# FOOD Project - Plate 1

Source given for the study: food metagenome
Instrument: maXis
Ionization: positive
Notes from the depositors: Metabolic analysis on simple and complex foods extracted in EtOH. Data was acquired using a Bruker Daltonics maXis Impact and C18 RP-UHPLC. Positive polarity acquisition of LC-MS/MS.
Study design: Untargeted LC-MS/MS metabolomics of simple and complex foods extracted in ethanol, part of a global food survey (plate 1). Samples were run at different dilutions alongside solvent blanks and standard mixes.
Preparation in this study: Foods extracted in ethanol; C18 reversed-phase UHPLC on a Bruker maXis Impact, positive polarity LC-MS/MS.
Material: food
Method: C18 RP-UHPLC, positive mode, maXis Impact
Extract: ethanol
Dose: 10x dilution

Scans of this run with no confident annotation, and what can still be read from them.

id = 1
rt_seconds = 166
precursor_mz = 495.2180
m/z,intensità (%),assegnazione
132.1019,10,C6H14NO2+
138.0536,7,
143.1184,4,C7H15N2O+
174.0769,20,C7H12NO4+
189.1232,12,C8H17N2O3+
221.1290,18,C12H17N2O2+
230.1375,8,
267.1339,100,C13H19N2O4+
268.1378,14,
297.1454,16,C14H21N2O5+
315.1531,35,
316.1601,7,C11H26NO9+
332.1565,12,
333.1624,6,
408.1772,5,
411.1754,7,C19H27N2O8+ (loss of CH8O4)
459.2001,10,
460.1982,4,
477.2084,5,C20H33N2O11+ (loss of H2O)
493.1805,7,
ID: C20H35N2O12+; most likely C20H34N2O12 as [M+H]+. No structure assigned. Estimated probability 0.79.

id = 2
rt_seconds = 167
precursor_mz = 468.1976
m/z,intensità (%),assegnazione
97.0307,11,
127.0385,9,C6H7O3+
128.0709,8,C6H10NO2+
136.0397,11,C7H6NO2+
138.0544,8,C7H8NO2+
140.0703,23,C7H10NO2+
152.0710,13,C8H10NO2+
156.0667,10,
159.0908,21,C10H11N2+
181.0969,11,C9H13N2O2+
183.0828,10,
184.0598,18,C8H10NO4+
185.0692,8,
188.0709,100,C11H10NO2+
189.0756,10,
192.0636,10,
200.0925,28,C9H14NO4+
205.0963,43,C11H13N2O2+
206.1008,10,
209.0939,10,
210.0775,8,
218.1025,21,C9H16NO5+
230.1391,9,C11H20NO4+
231.0755,8,
245.0934,16,
306.1438,16,
330.1446,11,C17H20N3O4+
384.1572,92,
385.1592,16,
396.1542,11,C21H22N3O5+ (loss of H8O4)
414.1673,34,C21H24N3O6+ (loss of 3 H2O)
432.1762,20,C21H26N3O7+ (loss of 2 H2O)
433.1781,9,
450.1895,10,
466.1978,10,
466.2286,11,
ID: Best ion formula, uncertain: C21H30N3O9+. Estimated probability 0.83.

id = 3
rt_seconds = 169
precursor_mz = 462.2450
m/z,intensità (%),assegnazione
70.0666,5,
72.0823,5,
86.0985,8,
116.0716,17,C5H10NO2+
120.0825,5,
136.0764,9,C8H10NO+
150.0579,6,
152.0701,9,C8H10NO2+
154.0860,11,C8H12NO2+
157.1332,6,C8H17N2O+
170.0814,7,C8H12NO3+
171.1502,8,C9H19N2O+
188.0914,98,C8H14NO4+
189.0943,13,
206.1016,26,C8H16NO5+
212.1290,23,C11H18NO3+
213.1248,14,
230.1394,21,C11H20NO4+
235.0951,5,
235.1443,54,C13H19N2O2+
236.1486,9,
237.1587,7,
247.1444,6,C14H19N2O2+
263.1378,16,
265.0817,8,
265.1543,19,C14H21N2O3+
283.1648,100,C14H23N2O4+
284.1689,17,
285.1245,6,
301.1734,22,
311.1589,16,
312.1625,5,
319.1865,10,C14H27N2O6+
378.2019,12,C19H28N3O5+ (loss of CH8O4)
428.1793,8,
446.1556,5,
ID: C20H36N3O9+; most likely C20H35N3O9 as [M+H]+. No structure assigned. Estimated probability 0.83.
Possible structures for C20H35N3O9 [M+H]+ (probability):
0.07 CC(C)CC(NC(=O)C(C)NCC(=O)C(O)C(O)C(O)CO)C(=O)N1CCCC1C(=O)O (in silico)
0.05 CCC(C)C(NC(=O)C(C)NCC(=O)C(O)C(O)C(O)CO)C(=O)N1CCCC1C(=O)O (in silico)
0.88 something else

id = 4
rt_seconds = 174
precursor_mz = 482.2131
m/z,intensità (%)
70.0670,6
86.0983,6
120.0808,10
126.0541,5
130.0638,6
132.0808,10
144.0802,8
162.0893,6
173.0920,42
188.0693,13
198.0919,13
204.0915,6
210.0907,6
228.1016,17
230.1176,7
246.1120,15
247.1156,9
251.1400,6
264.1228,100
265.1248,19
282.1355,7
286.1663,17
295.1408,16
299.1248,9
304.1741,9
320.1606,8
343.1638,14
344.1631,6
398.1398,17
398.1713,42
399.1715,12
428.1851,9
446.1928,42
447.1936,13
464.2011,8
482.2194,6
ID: Precursor loses 2 H2O to 446.1928. Fragments with one fitting formula: 173.0920 C7H13N2O3+, 132.0808 C9H10N+, 120.0808 C8H10N+.

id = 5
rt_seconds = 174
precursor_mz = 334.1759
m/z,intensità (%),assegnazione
70.0658,20,C4H8N+
72.0816,4,C4H10N+
103.0544,6,C8H7+
120.0808,71,C8H10N+
121.0822,4,
129.1019,16,C6H13N2O+
142.0877,5,
158.0805,13,C7H12NO3+
176.0909,9,C7H14NO4+
187.1074,100,C8H15N2O3+
188.0681,7,
188.1095,13,
202.0588,9,
209.1255,4,
217.1297,5,
234.1238,24,C12H16N3O2+
287.0766,5,
334.1761,4,C17H24N3O4+ (precursor)
ID: C17H24N3O4+; most likely C17H23N3O4 as [M+H]+. No structure assigned. Likely class: Carboxylic acids and derivatives. Estimated probability 0.83.
Possible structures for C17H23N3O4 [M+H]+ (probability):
0.38 Phe-Pro-Ala, CC(NC(=O)C1CCCN1C(=O)C(N)Cc1ccccc1)C(=O)O
0.62 something else

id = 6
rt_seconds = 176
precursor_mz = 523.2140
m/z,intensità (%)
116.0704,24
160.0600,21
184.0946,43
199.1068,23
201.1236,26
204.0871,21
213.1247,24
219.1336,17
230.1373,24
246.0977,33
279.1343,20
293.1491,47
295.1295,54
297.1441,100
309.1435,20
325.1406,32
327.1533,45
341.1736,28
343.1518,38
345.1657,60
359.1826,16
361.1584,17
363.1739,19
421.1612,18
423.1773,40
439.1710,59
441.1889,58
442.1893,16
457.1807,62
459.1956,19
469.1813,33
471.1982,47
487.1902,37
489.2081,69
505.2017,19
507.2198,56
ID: Precursor loses C6H12O6 to 343.1518. Fragments with one fitting formula: 116.0704 C5H10NO2+.

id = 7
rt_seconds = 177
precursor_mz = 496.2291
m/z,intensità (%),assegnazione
120.0812,9,C8H10N+
132.0817,5,C9H10N+
132.1015,8,C6H14NO2+
143.1188,6,C7H15N2O+
156.0736,5,
174.0771,16,C7H12NO4+
187.1072,35,C8H15N2O3+
189.1245,10,
198.0918,15,C13H12NO+
210.0899,6,
221.1295,19,C12H17N2O2+
228.1022,16,C14H14NO2+
246.1129,20,C14H16NO3+
264.1229,100,C14H18NO4+
265.1251,20,
267.1337,88,C13H19N2O4+
268.1385,15,
282.1324,11,
295.1447,18,
297.1442,11,C14H21N2O5+
313.1396,5,C14H21N2O6+
315.1541,31,C14H23N2O6+
316.1593,6,
325.1521,6,
332.1600,12,C17H22N3O4+
333.1630,5,
334.1758,9,C17H24N3O4+
343.1645,20,C19H23N2O4+
412.1872,38,C22H26N3O5+ (loss of CH8O4)
413.1914,12,
442.1998,11,
459.1957,10,
460.2077,47,C23H30N3O7+ (loss of 2 H2O)
461.2105,17,
477.2056,9,
478.2195,8,C23H32N3O8+ (loss of H2O)
ID: C23H34N3O9+; most likely C23H33N3O9 as [M+H]+. No structure assigned. Estimated probability 0.70.

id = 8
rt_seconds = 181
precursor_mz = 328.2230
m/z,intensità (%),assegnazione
70.0662,26,
86.0969,12,C5H12N+
169.1332,5,C9H17N2O+
183.1491,4,C10H19N2O+
215.1389,100,C10H19N2O3+
216.1423,11,
229.1544,13,C11H21N2O3+ (loss of C5H9NO)
ID: [M+H]+ of C16H29N3O4; a weak lead is CCC(C)C(NC(=O)C1CCCN1C(=O)C(N)C(C)C)C(=O)O or something close to it. Estimated probability 0.53.
Possible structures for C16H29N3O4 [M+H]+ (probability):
0.29 Ile-Pro-Val, CCC(C)C(N)C(=O)N1CCCC1C(=O)NC(C(=O)O)C(C)C
0.10 Leu-Pro-Val, CC(C)CC(N)C(=O)N1CCCC1C(=O)NC(C(=O)O)C(C)C
0.03 CCC(C)C(NC(=O)C1CCCN1C(=O)C(N)C(C)C)C(=O)O
0.58 something else

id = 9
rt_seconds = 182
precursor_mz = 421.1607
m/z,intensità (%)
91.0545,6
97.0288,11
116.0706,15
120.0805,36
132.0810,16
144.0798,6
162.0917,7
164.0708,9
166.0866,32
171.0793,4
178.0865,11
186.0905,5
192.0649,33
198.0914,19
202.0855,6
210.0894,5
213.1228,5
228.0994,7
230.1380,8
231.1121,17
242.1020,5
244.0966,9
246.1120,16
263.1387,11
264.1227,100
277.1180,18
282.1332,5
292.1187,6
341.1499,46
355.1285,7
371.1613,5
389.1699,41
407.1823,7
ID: Fragments with one fitting formula: 166.0866 C9H12NO2+, 132.0810 C9H10N+, 120.0805 C8H10N+, 116.0706 C5H10NO2+, 97.0288 C5H5O2+, 91.0545 C7H7+. Often a marker: 120.0805 (phenylalanine immonium); isomers are possible. Tentative formulas, best first: C20H25N2O8+ (91% of fragment height).

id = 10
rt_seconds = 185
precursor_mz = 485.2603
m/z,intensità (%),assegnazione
84.0447,13,C4H6NO+
86.0972,40,C5H12N+
116.0714,14,C5H10NO2+
129.0662,8,C5H9N2O2+
132.1019,82,C6H14NO2+
133.1082,9,
144.1012,7,C7H14NO2+
164.1071,14,C10H14NO+
181.0962,15,
192.0643,24,C8H8N4O2+•
194.1173,12,C11H16NO2+
197.1287,91,C10H17N2O2+
198.1298,11,
209.0914,17,C10H13N2O3+
212.1267,22,C9H16N4O2+•
215.1398,15,C10H19N2O3+
216.1228,23,C10H18NO4+
220.0606,11,C11H10NO4+
225.1234,9,C11H17N2O3+
229.1548,18,C11H21N2O3+
230.1386,93,C11H20NO4+
240.1028,8,C15H14NO2+
241.1548,10,C12H21N2O3+
243.1351,100,
243.1680,10,
244.1347,11,
245.1865,9,C12H25N2O3+
248.1499,14,C11H22NO5+
258.1063,10,
261.1600,9,C15H21N2O2+
309.1439,14,C15H21N2O5+
309.1783,9,
355.1863,7,C17H27N2O6+
406.2339,28,C21H32N3O5+ (loss of CH5NO3)
436.2425,9,
454.2560,18,
ID: Best ion formula, uncertain: C22H37N4O8+. Estimated probability 0.83.

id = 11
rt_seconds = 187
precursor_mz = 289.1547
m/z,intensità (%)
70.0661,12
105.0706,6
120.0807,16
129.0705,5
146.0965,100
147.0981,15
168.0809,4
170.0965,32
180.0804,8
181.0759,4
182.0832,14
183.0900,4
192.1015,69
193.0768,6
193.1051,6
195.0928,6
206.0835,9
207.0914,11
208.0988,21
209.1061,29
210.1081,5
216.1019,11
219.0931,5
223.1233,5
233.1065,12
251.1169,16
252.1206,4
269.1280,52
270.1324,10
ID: Likely calcium adduct ion: CaC10H25N4O3+. Estimated probability 0.55.

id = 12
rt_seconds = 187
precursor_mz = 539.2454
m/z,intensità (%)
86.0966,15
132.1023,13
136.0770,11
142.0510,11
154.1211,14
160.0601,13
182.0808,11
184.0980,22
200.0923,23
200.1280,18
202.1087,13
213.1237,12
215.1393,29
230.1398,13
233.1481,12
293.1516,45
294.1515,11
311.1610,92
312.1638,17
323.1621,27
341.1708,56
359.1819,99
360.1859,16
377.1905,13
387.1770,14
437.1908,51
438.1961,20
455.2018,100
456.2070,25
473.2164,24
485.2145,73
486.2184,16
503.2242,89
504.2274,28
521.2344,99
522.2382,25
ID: Precursor loses H2O to 521.2344, 2 H2O to 503.2242, 3 H2O to 485.2145, C6H12O6 to 359.1819. Fragments with one fitting formula: 132.1023 C6H14NO2+, 86.0966 C5H12N+.

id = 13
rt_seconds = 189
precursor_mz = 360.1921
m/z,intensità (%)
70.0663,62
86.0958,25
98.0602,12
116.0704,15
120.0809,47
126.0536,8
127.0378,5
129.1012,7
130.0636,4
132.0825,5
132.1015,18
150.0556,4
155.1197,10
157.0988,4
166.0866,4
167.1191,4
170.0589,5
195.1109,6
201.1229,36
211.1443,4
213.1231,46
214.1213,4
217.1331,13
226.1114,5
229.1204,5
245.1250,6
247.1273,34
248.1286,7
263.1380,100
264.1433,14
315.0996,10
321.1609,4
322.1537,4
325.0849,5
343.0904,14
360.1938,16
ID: The ion is C19H26N3O4+.

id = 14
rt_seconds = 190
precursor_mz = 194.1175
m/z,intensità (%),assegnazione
90.9521,6,
103.0539,36,C8H7+ (loss of C3H9NO2)
105.0450,6,
107.0500,13,C7H7O+ (loss of C4H9NO)
120.0806,100,C8H10N+ (loss of C3H6O2)
121.0835,11,
135.0435,30,C8H7O2+ (loss of C3H9N)
138.0654,6,
192.1034,5,
ID: [M+H]+ of C11H15NO2; best candidate, uncertain: Ethyl L-phenylalanate, CCOC(=O)C(N)Cc1ccccc1. Estimated probability 0.63.
Possible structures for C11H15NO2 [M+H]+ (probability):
0.63 Ethyl L-phenylalanate, CCOC(=O)C(N)Cc1ccccc1
0.37 something else

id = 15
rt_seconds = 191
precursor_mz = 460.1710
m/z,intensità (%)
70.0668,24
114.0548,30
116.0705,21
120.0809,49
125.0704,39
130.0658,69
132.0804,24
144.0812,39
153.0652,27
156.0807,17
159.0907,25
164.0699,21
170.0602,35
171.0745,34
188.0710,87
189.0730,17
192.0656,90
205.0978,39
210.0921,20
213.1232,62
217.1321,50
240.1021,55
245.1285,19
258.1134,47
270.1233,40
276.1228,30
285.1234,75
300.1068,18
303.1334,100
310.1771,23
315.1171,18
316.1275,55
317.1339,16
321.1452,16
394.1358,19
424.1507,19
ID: Precursor loses 2 H2O to 424.1507. Fragments with one fitting formula: 156.0807 C11H10N+, 144.0812 C10H10N+, 132.0804 C9H10N+, 120.0809 C8H10N+, 116.0705 C5H10NO2+, 114.0548 C5H8NO2+. Often a marker: 120.0809 (phenylalanine immonium); isomers are possible.

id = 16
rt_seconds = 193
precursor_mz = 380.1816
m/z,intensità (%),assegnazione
72.0820,7,
120.0811,21,C8H10N+
127.0874,12,C6H11N2O+
142.0863,33,C7H12NO2+
166.0867,10,C9H12NO2+
169.0981,6,C8H13N2O2+
170.0805,4,C8H12NO3+
187.1076,100,C8H15N2O3+
188.1115,8,
ID: [M+H]+ of C18H25N3O6; a weak lead is Asp-Val-Phe, CC(C)C(NC(=O)C(N)CC(=O)O)C(=O)NC(Cc1ccccc1)C(=O)O or something close to it. Likely class: Polypeptides. Estimated probability 0.70.
Possible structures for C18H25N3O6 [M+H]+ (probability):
0.70 Asp-Val-Phe, CC(C)C(NC(=O)C(N)CC(=O)O)C(=O)NC(Cc1ccccc1)C(=O)O
0.30 something else
